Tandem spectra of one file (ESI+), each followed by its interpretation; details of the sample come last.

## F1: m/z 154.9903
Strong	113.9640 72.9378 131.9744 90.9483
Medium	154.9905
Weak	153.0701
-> Likely inorganic or metal-containing ion. Estimated probability 0.80. Observed at 354 s.

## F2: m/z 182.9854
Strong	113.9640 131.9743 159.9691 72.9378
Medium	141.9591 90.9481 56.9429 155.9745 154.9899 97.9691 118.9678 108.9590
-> Likely inorganic or metal-containing ion. Estimated probability 0.80. Observed at 347 s.

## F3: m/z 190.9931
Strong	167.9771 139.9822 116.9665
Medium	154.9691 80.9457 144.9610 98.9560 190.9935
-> Likely inorganic or metal-containing ion. Estimated probability 0.80. Observed at 356 s.

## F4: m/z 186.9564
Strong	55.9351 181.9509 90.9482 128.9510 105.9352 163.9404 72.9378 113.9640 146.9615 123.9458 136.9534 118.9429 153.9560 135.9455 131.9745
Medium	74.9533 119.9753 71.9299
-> Likely inorganic or metal-containing ion. Estimated probability 0.80. Observed at 354 s.

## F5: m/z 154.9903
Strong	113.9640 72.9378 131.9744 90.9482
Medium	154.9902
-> Likely inorganic or metal-containing ion. Estimated probability 0.80. Observed at 359 s.

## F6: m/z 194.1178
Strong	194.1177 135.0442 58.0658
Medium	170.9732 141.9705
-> [M]+ of C11H16NO2; best candidate, uncertain: (4-carboxyphenyl)methyl-trimethylazanium, C[N+](C)(C)Cc1ccc(C(=O)O)cc1. Estimated probability 0.56. Observed at 342 s.
Ranked candidates for C11H16NO2 [M]+: (4-carboxyphenyl)methyl-trimethylazanium, C[N+](C)(C)Cc1ccc(C(=O)O)cc1 (56%); (3-carboxyphenyl)methyl-trimethylazanium, C[N+](C)(C)Cc1cccc(C(=O)O)c1 (6%); not listed (38%)
Fragment ions: 194.1177 C11H16NO2+ (precursor); 135.0442 C8H7O2+ (loss of C3H9N); 58.0658 C3H8N+

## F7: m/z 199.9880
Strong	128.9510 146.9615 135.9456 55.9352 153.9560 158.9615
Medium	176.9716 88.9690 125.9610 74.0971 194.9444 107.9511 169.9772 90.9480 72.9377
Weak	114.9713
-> Likely inorganic or metal-containing ion. Estimated probability 0.80. Observed at 357 s.

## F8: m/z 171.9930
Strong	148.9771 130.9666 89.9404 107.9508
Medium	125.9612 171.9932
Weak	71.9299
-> Likely inorganic or metal-containing ion. Estimated probability 0.80. Observed at 360 s.

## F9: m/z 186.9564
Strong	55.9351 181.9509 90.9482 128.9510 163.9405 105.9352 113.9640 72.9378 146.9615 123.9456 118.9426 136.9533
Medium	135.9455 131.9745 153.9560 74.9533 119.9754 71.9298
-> Likely inorganic or metal-containing ion. Estimated probability 0.80. Observed at 347 s.

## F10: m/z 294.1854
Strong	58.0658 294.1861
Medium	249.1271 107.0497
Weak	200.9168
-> Ion C20H24NO+, likely [M+H]+ of C20H23NO; structure open. Estimated probability 0.89. Observed at 358 s.
Fragment ions: 294.1861 C20H24NO+ (precursor); 249.1271 C18H17O+ (loss of C2H7N); 107.0497 C7H7O+; 58.0658 C3H8N+

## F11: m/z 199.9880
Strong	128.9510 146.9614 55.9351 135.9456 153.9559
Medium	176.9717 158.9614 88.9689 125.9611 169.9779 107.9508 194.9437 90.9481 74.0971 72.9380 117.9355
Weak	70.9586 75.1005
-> Likely inorganic or metal-containing ion. Estimated probability 0.80. Observed at 352 s.

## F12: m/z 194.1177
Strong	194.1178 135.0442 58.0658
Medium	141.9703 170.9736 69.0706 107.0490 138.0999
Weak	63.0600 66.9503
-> [M]+ of C11H16NO2; best candidate, uncertain: (4-carboxyphenyl)methyl-trimethylazanium, C[N+](C)(C)Cc1ccc(C(=O)O)cc1. Estimated probability 0.56. Observed at 360 s.
Ranked candidates for C11H16NO2 [M]+: (4-carboxyphenyl)methyl-trimethylazanium, C[N+](C)(C)Cc1ccc(C(=O)O)cc1 (56%); (3-carboxyphenyl)methyl-trimethylazanium, C[N+](C)(C)Cc1cccc(C(=O)O)c1 (6%); not listed (38%)
Fragment ions: 194.1178 C11H16NO2+ (precursor); 135.0442 C8H7O2+ (loss of C3H9N); 107.0490 C7H7O+ (loss of C4H9NO); 69.0706 C5H9+; 58.0658 C3H8N+

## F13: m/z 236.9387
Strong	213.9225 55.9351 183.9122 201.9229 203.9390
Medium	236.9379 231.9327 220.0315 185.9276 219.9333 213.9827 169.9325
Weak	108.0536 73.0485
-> Likely inorganic or metal-containing ion. Estimated probability 0.80. Observed at 353 s.

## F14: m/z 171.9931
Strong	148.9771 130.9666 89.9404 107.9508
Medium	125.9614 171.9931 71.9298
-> Likely inorganic or metal-containing ion. Estimated probability 0.80. Observed at 347 s.

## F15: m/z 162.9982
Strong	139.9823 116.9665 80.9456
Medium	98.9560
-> Likely inorganic or metal-containing ion. Estimated probability 0.80. Observed at 350 s.

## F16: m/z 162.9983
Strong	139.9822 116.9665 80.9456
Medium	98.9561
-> Likely inorganic or metal-containing ion. Estimated probability 0.80. Observed at 344 s.

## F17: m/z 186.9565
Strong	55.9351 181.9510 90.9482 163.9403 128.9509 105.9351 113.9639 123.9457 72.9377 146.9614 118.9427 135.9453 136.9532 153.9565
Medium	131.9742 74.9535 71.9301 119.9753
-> Likely inorganic or metal-containing ion. Estimated probability 0.80. Observed at 341 s.

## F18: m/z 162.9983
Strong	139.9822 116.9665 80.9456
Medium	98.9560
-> Likely inorganic or metal-containing ion. Estimated probability 0.80. Observed at 355 s.

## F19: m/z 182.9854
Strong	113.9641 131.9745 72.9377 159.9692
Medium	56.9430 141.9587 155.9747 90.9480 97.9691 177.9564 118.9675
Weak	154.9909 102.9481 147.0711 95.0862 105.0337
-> Likely inorganic or metal-containing ion. Estimated probability 0.80. Observed at 342 s.

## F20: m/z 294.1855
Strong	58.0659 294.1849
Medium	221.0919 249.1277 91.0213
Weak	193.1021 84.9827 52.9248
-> Best ion formula, uncertain: C20H24NO+. Estimated probability 0.84. Observed at 353 s.
Fragment ions: 294.1849 C20H24NO+ (precursor); 249.1277 C18H17O+ (loss of C2H7N); 193.1021 C15H13+; 58.0659 C3H8N+

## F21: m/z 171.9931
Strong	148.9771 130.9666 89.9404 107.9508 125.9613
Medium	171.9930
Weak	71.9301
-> Likely inorganic or metal-containing ion. Estimated probability 0.80. Observed at 355 s.

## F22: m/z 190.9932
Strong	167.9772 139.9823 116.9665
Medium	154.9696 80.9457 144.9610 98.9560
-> Likely inorganic or metal-containing ion. Estimated probability 0.80. Observed at 344 s.

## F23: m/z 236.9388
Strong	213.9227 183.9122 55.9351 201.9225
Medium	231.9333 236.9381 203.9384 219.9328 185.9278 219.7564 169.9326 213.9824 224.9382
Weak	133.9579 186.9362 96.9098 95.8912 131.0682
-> Likely inorganic or metal-containing ion. Estimated probability 0.80. Observed at 358 s.

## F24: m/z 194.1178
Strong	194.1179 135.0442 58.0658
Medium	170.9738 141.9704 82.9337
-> [M]+ of C11H16NO2; best candidate, uncertain: (4-carboxyphenyl)methyl-trimethylazanium, C[N+](C)(C)Cc1ccc(C(=O)O)cc1. Estimated probability 0.56. Observed at 354 s.
Ranked candidates for C11H16NO2 [M]+: (4-carboxyphenyl)methyl-trimethylazanium, C[N+](C)(C)Cc1ccc(C(=O)O)cc1 (56%); (3-carboxyphenyl)methyl-trimethylazanium, C[N+](C)(C)Cc1cccc(C(=O)O)c1 (6%); not listed (38%)
Fragment ions: 194.1179 C11H16NO2+ (precursor); 135.0442 C8H7O2+ (loss of C3H9N); 58.0658 C3H8N+

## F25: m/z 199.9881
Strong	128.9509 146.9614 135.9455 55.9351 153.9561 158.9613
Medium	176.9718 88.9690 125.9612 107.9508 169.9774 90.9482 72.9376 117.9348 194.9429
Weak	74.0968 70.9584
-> Likely inorganic or metal-containing ion. Estimated probability 0.80. Observed at 344 s.

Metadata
Mass spectrometer: Q Exactive HF
Preparation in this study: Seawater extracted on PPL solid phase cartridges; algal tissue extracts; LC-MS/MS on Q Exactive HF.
Run type: pooled QC
Study: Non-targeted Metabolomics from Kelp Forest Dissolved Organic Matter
